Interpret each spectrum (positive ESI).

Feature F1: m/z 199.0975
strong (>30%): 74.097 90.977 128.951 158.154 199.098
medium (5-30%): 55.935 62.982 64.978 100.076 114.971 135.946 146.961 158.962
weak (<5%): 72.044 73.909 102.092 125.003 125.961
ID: Unassigned. RT 6.9 min.

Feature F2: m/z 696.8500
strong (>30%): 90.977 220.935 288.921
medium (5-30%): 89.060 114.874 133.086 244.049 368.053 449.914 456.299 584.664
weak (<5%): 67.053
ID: Reads as inorganic or metal-containing ion. RT 7.1 min.

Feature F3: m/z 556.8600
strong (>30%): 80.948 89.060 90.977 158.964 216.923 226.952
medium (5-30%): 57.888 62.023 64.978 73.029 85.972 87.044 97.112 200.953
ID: Reads as inorganic or metal-containing ion. RT 7.2 min.

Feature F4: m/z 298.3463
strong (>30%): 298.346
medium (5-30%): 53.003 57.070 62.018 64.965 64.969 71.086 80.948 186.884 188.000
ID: The ion is C20H44N+. RT 7.3 min.

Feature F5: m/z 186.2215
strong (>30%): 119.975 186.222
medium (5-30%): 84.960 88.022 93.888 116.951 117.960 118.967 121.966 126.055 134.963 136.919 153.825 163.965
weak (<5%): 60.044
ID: Tentative composition C12H28N+. This spectrum alone may not be enough to confirm it. Much of the strong signal is not assigned to this ion. RT 7.7 min.

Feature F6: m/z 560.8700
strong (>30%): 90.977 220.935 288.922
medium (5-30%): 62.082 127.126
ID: Reads as inorganic or metal-containing ion. RT 7.7 min.

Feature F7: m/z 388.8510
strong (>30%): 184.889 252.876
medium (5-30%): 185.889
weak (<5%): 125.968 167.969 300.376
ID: Reads as inorganic or metal-containing ion. RT 9.1 min.

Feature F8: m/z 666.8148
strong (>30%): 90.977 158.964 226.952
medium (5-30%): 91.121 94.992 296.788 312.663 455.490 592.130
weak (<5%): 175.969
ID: Reads as inorganic or metal-containing ion. RT 9.2 min.

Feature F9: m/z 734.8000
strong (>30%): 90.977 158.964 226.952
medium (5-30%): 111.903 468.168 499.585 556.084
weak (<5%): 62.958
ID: Reads as salt cluster ion (C8H4O10Cl2F12Na6K+). RT 9.2 min.

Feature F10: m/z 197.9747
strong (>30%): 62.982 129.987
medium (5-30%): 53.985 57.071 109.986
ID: Reads as inorganic or metal-containing ion. RT 9.6 min.

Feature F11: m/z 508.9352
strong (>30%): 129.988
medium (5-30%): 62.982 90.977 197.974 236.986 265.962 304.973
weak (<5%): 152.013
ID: Reads as inorganic or metal-containing ion. RT 10.2 min.

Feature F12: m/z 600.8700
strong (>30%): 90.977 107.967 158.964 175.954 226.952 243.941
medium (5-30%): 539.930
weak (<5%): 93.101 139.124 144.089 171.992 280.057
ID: Reads as inorganic or metal-containing ion. RT 11.8 min.

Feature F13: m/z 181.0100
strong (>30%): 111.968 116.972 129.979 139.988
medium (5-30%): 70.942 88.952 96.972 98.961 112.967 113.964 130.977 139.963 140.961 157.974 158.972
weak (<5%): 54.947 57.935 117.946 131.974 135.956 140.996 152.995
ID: Reads as inorganic or metal-containing ion. RT 12.0 min.

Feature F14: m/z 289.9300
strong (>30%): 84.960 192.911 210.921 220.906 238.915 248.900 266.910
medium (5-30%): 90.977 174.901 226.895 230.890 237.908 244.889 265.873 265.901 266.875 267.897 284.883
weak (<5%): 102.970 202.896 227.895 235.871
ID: Reads as inorganic or metal-containing ion. RT 12.2 min.

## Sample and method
Instrument: Q Exactive
Sample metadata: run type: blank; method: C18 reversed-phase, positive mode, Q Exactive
Study: SEED - Hyperbaric
Tags: stool
